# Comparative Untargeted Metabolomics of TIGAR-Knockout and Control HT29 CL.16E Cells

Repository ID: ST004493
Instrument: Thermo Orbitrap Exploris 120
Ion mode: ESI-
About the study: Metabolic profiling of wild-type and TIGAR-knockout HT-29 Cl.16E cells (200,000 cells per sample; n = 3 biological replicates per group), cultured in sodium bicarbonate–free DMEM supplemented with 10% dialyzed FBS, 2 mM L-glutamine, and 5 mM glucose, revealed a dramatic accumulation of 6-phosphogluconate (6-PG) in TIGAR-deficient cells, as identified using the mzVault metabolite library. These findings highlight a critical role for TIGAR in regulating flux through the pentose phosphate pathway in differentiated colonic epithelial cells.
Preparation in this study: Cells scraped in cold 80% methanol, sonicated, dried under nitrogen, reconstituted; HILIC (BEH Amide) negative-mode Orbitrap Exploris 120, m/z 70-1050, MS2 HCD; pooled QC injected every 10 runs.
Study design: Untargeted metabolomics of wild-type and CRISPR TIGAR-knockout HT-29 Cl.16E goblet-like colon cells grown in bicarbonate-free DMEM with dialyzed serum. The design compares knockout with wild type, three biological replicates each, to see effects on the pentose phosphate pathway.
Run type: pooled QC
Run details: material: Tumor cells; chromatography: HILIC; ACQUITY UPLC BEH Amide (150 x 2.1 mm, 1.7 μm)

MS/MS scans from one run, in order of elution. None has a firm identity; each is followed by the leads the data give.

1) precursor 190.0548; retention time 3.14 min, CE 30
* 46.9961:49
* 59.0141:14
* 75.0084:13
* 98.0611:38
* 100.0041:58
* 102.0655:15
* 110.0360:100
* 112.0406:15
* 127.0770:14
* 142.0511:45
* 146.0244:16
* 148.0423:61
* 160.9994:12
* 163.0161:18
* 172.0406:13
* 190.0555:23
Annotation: Neutral losses: CH4S to 142.0511. Small ions: 142.0511 C6H8NO3-, 112.0406 C5H6NO2-, 100.0041 C3H2NO3-, 98.0611 C5H8NO-, 75.0084 C2H3O3-, 59.0141 C2H3O2-. The spectrum may be mixed.

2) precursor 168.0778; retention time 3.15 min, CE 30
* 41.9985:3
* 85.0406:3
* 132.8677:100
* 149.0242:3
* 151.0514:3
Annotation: Likely formula C7H11N3O2 ([M-H]-, ion C7H10N3O2-). Some main peaks are unassigned, so the spectrum may be mixed. The spectrum may be mixed.

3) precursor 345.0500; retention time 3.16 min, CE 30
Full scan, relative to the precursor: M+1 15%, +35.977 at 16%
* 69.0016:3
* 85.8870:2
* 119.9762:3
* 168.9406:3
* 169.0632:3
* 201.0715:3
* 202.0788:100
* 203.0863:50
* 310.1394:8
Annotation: Tentative formulas, best first: C18H18BrO2- (score 0.33, explains 63%).

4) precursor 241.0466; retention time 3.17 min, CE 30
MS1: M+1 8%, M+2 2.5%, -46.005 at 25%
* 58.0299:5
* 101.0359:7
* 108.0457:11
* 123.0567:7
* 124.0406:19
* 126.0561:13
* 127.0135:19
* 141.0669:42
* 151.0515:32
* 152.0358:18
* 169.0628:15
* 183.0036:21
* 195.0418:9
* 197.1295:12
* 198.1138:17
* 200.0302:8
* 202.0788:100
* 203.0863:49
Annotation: The ion is C9H9N2O6-. Another ion of the same compound would help confirm this.

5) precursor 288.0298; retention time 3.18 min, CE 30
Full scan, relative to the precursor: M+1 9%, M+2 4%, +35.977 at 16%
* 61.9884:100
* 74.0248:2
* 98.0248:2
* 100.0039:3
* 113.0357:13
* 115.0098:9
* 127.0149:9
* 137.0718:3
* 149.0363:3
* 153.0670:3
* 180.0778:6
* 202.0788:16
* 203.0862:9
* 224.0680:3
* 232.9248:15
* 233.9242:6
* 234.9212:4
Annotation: Tentative formulas, best first: C9H10N3O6S- (score 0.88, explains 65%). Assuming C9H10N3O6S-: main product ions: 180.0778 C8H10N3O2-, 127.0149 C4H3N2O3-, 113.0357 C4H5N2O2-.

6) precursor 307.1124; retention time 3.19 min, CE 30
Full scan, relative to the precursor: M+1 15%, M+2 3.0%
* 91.0555:7 = C7H7-
* 98.0250:8 = C4H4NO2-
* 118.8459:3
* 202.0788:100
* 202.1021:5
* 203.0859:43
* 229.1359:13
* 233.0938:3
Annotation: Tentative composition C15H19N2O3S-. This spectrum alone may not be enough to confirm it. Confidence 0.65.
Candidates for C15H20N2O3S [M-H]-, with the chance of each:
  benzylpenilloic acid, CC1(C)SC(CNC(=O)Cc2ccccc2)NC1C(=O)O 44%
  something else 56%

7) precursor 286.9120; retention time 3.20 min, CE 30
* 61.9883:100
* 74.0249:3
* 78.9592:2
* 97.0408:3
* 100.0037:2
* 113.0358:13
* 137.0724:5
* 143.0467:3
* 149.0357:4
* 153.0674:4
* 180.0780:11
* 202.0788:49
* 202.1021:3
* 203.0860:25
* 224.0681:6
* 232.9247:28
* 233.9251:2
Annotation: No confident match or formula. The spectrum may be mixed.

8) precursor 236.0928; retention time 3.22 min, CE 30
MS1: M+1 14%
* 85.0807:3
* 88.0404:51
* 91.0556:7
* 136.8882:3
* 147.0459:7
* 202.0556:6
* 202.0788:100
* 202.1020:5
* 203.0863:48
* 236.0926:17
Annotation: Tentative composition C12H14NO4-. Some main peaks are unassigned, so the spectrum may be mixed.
